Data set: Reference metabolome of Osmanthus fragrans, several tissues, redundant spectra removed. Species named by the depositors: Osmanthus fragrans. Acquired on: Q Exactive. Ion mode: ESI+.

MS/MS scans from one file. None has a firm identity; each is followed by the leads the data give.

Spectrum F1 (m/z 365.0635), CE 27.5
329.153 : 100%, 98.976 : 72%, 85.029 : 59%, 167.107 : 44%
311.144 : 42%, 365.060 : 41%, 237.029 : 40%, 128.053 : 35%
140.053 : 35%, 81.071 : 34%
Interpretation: By mass alone: 85.029 C4H5O2+, 81.071 C6H9+. No formula scored well. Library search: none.

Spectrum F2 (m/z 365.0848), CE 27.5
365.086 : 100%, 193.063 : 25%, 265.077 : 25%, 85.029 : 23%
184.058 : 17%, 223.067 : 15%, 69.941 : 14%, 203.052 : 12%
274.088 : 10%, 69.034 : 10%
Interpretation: By mass alone: 85.029 C4H5O2+. No formula scored well. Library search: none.

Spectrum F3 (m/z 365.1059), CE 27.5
365.106 : 100% <C12H22NaO11+ (precursor)>, 193.063 : 32%, 85.029 : 16% <C4H5O2+>, 274.090 : 15%
61.029 : 13% <C2H5O2+>, 91.040 : 12% <C3H7O3+>, 265.078 : 10%, 223.067 : 10%
194.071 : 9%, 184.058 : 8%
Interpretation: Tentative composition C12H22NaO11+. Estimated probability 0.52.

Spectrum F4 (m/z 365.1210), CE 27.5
365.121 : 100% <C16H22NaO8+ (precursor)>, 329.153 : 9%, 203.032 : 4% <C9H8NaO4+>, 185.042 : 4% <C6H10NaO5+>
311.143 : 4%, 140.053 : 3%, 167.107 : 2% <C10H15O2+>, 201.095 : 2%
347.163 : 2%, 81.071 : 2% <C6H9+>
Interpretation: Tentative composition C16H22NaO8+. Estimated probability 0.83.

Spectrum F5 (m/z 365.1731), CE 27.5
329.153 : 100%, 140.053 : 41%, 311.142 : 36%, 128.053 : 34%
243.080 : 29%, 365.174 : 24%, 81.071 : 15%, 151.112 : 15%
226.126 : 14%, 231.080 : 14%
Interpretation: Losses from the precursor: 2 H2O to 329.153, 3 H2O to 311.142. By mass alone: 151.112 C10H15O+, 81.071 C6H9+. Formula candidates: C15H29N2O6S+ 0.27. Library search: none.

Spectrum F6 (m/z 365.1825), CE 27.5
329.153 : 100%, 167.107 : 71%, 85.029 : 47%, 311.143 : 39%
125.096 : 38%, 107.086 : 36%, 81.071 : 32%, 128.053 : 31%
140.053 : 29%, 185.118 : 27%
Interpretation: By mass alone: 125.096 C8H13O+, 107.086 C8H11+, 85.029 C4H5O2+. No formula scored well. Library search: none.

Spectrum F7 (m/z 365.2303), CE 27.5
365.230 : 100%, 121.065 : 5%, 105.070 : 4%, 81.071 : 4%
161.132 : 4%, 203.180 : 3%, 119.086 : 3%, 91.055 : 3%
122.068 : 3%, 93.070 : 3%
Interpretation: By mass alone: 161.132 C12H17+, 121.065 C8H9O+, 119.086 C9H11+, 105.070 C8H9+, 93.070 C7H9+, 91.055 C7H7+, 81.071 C6H9+. Often a marker: 91.055 (benzyl or tropylium); isomers are possible. Formula candidates: C19H34NaO5+ 0.14. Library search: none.

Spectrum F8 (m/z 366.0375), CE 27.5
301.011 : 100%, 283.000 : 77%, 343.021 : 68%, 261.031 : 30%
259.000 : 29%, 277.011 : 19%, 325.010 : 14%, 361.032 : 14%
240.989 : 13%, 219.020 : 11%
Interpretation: Reads as metal adduct ion. Estimated probability 0.53.

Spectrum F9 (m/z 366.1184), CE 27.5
366.119 : 100% <C17H20NO8+ (precursor)>, 87.045 : 52% <C4H7O2+>, 194.081 : 41% <C10H12NO3+>, 192.066 : 16% <C10H10NO3+>
160.040 : 12% <C9H6NO2+>, 162.055 : 11% <C9H8NO2+>, 324.108 : 10% <C15H18NO7+>, 278.103 : 9% <C14H16NO5+>
280.118 : 9% <C14H18NO5+>, 178.050 : 8% <C9H8NO3+>
Interpretation: Tentative composition C17H20NO8+. Estimated probability 0.81.

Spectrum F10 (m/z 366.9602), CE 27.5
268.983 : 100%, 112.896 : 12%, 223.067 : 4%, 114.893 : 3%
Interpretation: Reads as inorganic or metal-containing ion. Estimated probability 0.80.

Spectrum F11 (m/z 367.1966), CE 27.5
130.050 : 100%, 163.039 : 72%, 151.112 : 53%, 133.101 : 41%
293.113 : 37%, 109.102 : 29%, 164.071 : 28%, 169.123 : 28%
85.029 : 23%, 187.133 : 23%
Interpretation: Losses from the precursor: C6H12O6 to 187.133. By mass alone: 169.123 C10H17O2+, 151.112 C10H15O+, 133.101 C10H13+, 130.050 C5H8NO3+, 109.102 C8H13+, 85.029 C4H5O2+. No formula scored well. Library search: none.

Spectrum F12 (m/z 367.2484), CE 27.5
293.211 : 100% <C18H29O3+>, 367.248 : 39% <C21H35O5+ (precursor)>, 71.086 : 25% <C5H11+>, 55.055 : 23% <C4H7+>
99.081 : 21% <C6H11O+>, 67.055 : 21% <C5H7+>, 69.071 : 20% <C5H9+>, 81.071 : 18% <C6H9+>
79.055 : 17% <C6H7+>, 93.071 : 13% <C7H9+>
Interpretation: Tentative composition C21H35O5+. Estimated probability 0.85.

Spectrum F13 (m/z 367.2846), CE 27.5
81.071 : 100% <C6H9+>, 67.055 : 93% <C5H7+>, 95.086 : 78% <C7H11+>, 261.222 : 72% <C18H29O+>
93.071 : 60% <C7H9+>, 79.055 : 49% <C6H7+>, 109.102 : 48% <C8H13+>, 107.086 : 43% <C8H11+>
91.055 : 35% <C7H7+>, 279.232 : 30% <C18H31O2+>
Interpretation: Likely formula C22H38O4 ([M+H]+, ion C22H39O4+). Estimated probability 0.79.

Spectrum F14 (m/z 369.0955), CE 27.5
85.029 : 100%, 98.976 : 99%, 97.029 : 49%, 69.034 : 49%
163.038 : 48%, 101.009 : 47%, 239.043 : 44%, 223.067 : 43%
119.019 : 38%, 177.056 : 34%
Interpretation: By mass alone: 97.029 C5H5O2+, 85.029 C4H5O2+. No formula scored well. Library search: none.

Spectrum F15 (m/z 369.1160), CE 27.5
369.116 : 100% <C15H22NaO9+ (precursor)>, 177.055 : 10% <C10H9O3+>, 207.063 : 8% <C9H12NaO4+>, 145.029 : 5% <C9H5O2+>
185.042 : 3% <C6H10NaO5+>, 206.055 : 3% <C9H11NaO4+•>, 117.034 : 2% <C8H5O+>, 165.055 : 1% <C9H9O3+>
89.039 : 1% <C7H5+>, 163.039 : 1% <C9H7O3+>
Interpretation: Tentative composition C15H22NaO9+. The call may need more than this one scan. Estimated probability 0.56.

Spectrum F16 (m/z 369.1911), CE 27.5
191.143 : 100% <C13H19O+>, 147.117 : 27% <C11H15+>, 85.029 : 15% <C4H5O2+>, 121.065 : 15% <C8H9O+>
69.071 : 14% <C5H9+>, 93.071 : 14% <C7H9+>, 107.086 : 13% <C8H11+>, 121.102 : 13% <C9H13+>
133.102 : 11% <C10H13+>, 173.133 : 11% <C13H17+>
Interpretation: Likely formula C19H28O7 ([M+H]+, ion C19H29O7+). Estimated probability 0.84.
Chance of each structure for C19H28O7 [M+H]+: CC1=CC(=O)CC(C)(C)C1C=CC(C)OC1OC(CO)C(O)C(=O)C1O (in silico), p=6%; CC1=C(C=CC(C)OC2OC(CO)C(O)C(O)C2=O)C(C)(C)CCC1=O (in silico), p=4%; none of these, p=90%

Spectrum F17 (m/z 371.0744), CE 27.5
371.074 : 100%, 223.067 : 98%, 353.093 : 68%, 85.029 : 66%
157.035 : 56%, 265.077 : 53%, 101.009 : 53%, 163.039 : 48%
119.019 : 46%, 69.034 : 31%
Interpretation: By mass alone: 85.029 C4H5O2+. No formula scored well. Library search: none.

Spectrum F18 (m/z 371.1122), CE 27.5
121.065 : 100% <C8H9O+>, 167.071 : 30% <C9H11O3+>, 187.076 : 9% <C12H11O2+>, 93.071 : 9% <C7H9+>
103.055 : 7% <C8H7+>, 167.034 : 7% <C8H7O4+>, 91.055 : 7% <C7H7+>, 175.076 : 7% <C11H11O2+>
341.138 : 6%, 107.050 : 5% <C7H7O+>
Interpretation: Tentative composition C20H19O7+. Estimated probability 0.57.

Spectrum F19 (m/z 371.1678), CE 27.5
371.168 : 100% <C16H28NaO8+ (precursor)>, 165.055 : 25% <C9H9O3+>, 151.039 : 5% <C8H7O3+>, 95.050 : 3% <C6H7O+>
183.065 : 2% <C9H11O4+>, 123.044 : 1% <C7H7O2+>, 137.060 : 1% <C8H9O2+>, 147.044 : 1% <C9H7O2+>
69.034 : 1% <C4H5O+>, 285.094 : 1%
Interpretation: Tentative composition C16H28NaO8+. Estimated probability 0.75.

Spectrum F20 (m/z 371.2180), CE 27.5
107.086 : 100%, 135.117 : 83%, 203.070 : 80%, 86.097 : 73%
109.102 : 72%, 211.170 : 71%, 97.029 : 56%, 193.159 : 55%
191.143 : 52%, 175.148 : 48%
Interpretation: By mass alone: 135.117 C10H15+, 109.102 C8H13+, 107.086 C8H11+, 97.029 C5H5O2+, 86.097 C5H12N+. Often a marker: 86.097 (leucine or isoleucine immonium); isomers are possible. No formula scored well. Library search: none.

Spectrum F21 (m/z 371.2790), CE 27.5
67.055 : 100% <C5H7+>, 81.071 : 100% <C6H9+>, 95.086 : 86% <C7H11+>, 137.060 : 67% <C8H9O2+>
109.102 : 58% <C8H13+>, 69.071 : 54% <C5H9+>, 79.055 : 52% <C6H7+>, 93.071 : 47% <C7H9+>
55.055 : 41% <C4H7+>, 371.281 : 37% <C21H39O5+ (precursor)>
Interpretation: The ion is C21H39O5+. Estimated probability 0.99.

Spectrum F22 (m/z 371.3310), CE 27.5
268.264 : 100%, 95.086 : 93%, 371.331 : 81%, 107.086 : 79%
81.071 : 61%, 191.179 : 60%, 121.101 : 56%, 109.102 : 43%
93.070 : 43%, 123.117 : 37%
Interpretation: By mass alone: 123.117 C9H15+, 121.101 C9H13+, 109.102 C8H13+, 107.086 C8H11+, 95.086 C7H11+, 93.070 C7H9+, 81.071 C6H9+. No formula scored well. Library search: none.

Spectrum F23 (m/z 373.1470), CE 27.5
373.147 : 100% <C15H26NaO9+ (precursor)>, 203.053 : 12% <C6H12NaO6+>, 193.084 : 10% <C9H14NaO3+>, 137.060 : 7% <C8H9O2+>
85.029 : 3% <C4H5O2+>, 163.039 : 3% <C9H7O3+>, 253.092 : 2% <C9H17O8+>, 98.976 : 1%
167.071 : 1% <C9H11O3+>, 211.095 : 1% <C9H16NaO4+>
Interpretation: Likely formula C15H26O9 ([M+Na]+, ion C15H26NaO9+). Estimated probability 0.71.

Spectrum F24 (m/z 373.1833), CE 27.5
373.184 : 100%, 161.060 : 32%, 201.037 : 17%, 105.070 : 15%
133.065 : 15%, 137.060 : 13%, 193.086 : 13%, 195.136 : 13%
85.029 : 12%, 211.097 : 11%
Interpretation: By mass alone: 105.070 C8H9+, 85.029 C4H5O2+. No formula scored well. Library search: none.

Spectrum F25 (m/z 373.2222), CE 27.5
109.102 : 100% <C8H13+>, 211.170 : 98% <C13H23O2+>, 135.117 : 85% <C10H15+>, 193.159 : 47% <C13H21O+>
175.148 : 46% <C13H19+>, 119.086 : 34% <C9H11+>, 95.086 : 33% <C7H11+>, 107.086 : 25% <C8H11+>
67.055 : 21% <C5H7+>, 133.102 : 19% <C10H13+>
Interpretation: Likely formula C19H32O7 ([M+H]+, ion C19H33O7+). Estimated probability 0.96.
Chance of each structure for C19H32O7 [M+H]+: CC1=CC(=O)CC(C)(C)C1CCC(C)OC1OC(CO)C(O)C(O)C1O, p=12%; none of these, p=88%

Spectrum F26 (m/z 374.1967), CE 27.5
136.076 : 100% <C8H10NO+>, 151.112 : 69% <C10H15O+>, 328.191 : 43% <C20H26NO3+>, 182.081 : 37% <C9H12NO3+>
121.065 : 32% <C8H9O+>, 165.055 : 29% <C9H9O3+>, 91.055 : 27% <C7H7+>, 93.071 : 23% <C7H9+>
133.101 : 19% <C10H13+>, 119.050 : 18% <C8H7O+>
Interpretation: Tentatively CCC=CCC1C(=O)CCC1CC(=O)NC(Cc1ccc(O)cc1)C(=O)O (C21H27NO5, [M+H]+). Likely class: Carboxylic acids and derivatives. Estimated probability 0.62.
Chance of each structure for C21H27NO5 [M+H]+: CCC=CCC1C(=O)CCC1CC(=O)NC(Cc1ccc(O)cc1)C(=O)O, p=62%; none of these, p=38%

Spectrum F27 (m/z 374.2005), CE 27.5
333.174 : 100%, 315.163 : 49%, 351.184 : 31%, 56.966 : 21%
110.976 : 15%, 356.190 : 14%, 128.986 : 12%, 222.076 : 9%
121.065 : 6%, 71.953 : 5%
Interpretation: Losses from the precursor: H2O to 356.190. By mass alone: 121.065 C8H9O+. No formula scored well. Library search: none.

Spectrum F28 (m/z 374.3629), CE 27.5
374.363 : 100% <C22H48NO3+ (precursor)>, 312.326 : 44% <C20H42NO+>, 88.076 : 21% <C4H10NO+>, 70.066 : 13% <C4H8N+>
102.092 : 12% <C5H12NO+>, 121.065 : 8%, 222.076 : 8%, 57.071 : 7% <C4H9+>
178.087 : 6%, 356.354 : 3% <C22H46NO2+>
Interpretation: [M+H]+ of C22H47NO3; a weak lead is 2-[hexadecyl-[2-(2-hydroxyethoxy)ethyl]amino]ethanol, CCCCCCCCCCCCCCCCN(CCO)CCOCCO or something close to it. Estimated probability 0.58.
Chance of each structure for C22H47NO3 [M+H]+: 2-[hexadecyl-[2-(2-hydroxyethoxy)ethyl]amino]ethanol, CCCCCCCCCCCCCCCCN(CCO)CCOCCO, p=58%; none of these, p=42%

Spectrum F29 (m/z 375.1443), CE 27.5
121.065 : 100% <C8H9O+>, 93.071 : 12% <C7H9+>, 103.055 : 9% <C8H7+>, 91.055 : 8% <C7H7+>
Interpretation: Tentative composition C20H23O7+. Estimated probability 0.71.

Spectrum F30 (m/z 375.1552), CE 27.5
148.039 : 100% <C8H6NO2+>, 301.118 : 68% <C16H17N2O4+>, 204.066 : 27% <C11H10NO3+>, 151.039 : 24% <C8H7O3+>
343.129 : 18% <C18H19N2O5+>, 172.039 : 16% <C10H6NO2+>, 137.060 : 14% <C8H9O2+>, 255.113 : 14% <C15H15N2O2+>
166.087 : 14% <C9H12NO2+>, 166.050 : 13% <C8H8NO3+>
Interpretation: Likely formula C19H22N2O6 ([M+H]+, ion C19H23N2O6+). Estimated probability 0.83.

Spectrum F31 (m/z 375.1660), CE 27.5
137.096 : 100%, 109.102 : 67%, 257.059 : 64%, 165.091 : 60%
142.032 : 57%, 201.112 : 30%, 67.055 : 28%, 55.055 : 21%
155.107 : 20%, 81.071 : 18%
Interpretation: By mass alone: 155.107 C9H15O2+, 137.096 C9H13O+, 109.102 C8H13+, 81.071 C6H9+. Formula candidates: C18H23N4O5+ 0.13. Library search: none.

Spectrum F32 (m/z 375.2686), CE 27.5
105.070 : 100% <C8H9+>, 81.071 : 89% <C6H9+>, 95.086 : 85% <C7H11+>, 121.102 : 77% <C9H13+>
119.086 : 71% <C9H11+>, 123.117 : 66% <C9H15+>, 93.071 : 63% <C7H9+>, 145.101 : 60% <C11H13+>
157.101 : 58% <C12H13+>, 95.050 : 57% <C6H7O+>
Interpretation: Tentative composition C27H35O+. Estimated probability 0.74.
Chance of each structure: 3-hydroxy-10'-apo-alpha-carotenal, CC(C=CC=O)=CC=CC=C(C)C=CC=C(C)C=CC1C(C)=CC(O)CC1(C)C as [M+H-H2O]+, p=13%; CC(C=CC=O)=CC=CC=C(C)C=CC=C(C)C=CC1C(C)=CC=CC1(C)C as [M+H]+ (in silico), p=9%; none of these, p=78%

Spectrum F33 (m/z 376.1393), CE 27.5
137.060 : 100% <C8H9O2+>, 180.066 : 57% <C9H10NO3+>, 166.050 : 29% <C8H8NO3+>, 91.055 : 25% <C7H7+>
208.061 : 18% <C10H10NO4+>, 119.050 : 17% <C8H7O+>, 302.103 : 9% <C16H16NO5+>, 272.201 : 7%
270.185 : 7%, 152.071 : 7% <C8H10NO2+>
Interpretation: Likely formula C19H21NO7 ([M+H]+, ion C19H22NO7+). Estimated probability 0.81.

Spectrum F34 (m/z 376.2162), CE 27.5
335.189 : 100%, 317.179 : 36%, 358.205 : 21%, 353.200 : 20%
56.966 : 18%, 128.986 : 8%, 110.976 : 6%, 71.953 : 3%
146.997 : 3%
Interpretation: Losses from the precursor: H2O to 358.205. Formula candidates: C18H34NO5S+ 0.20. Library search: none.
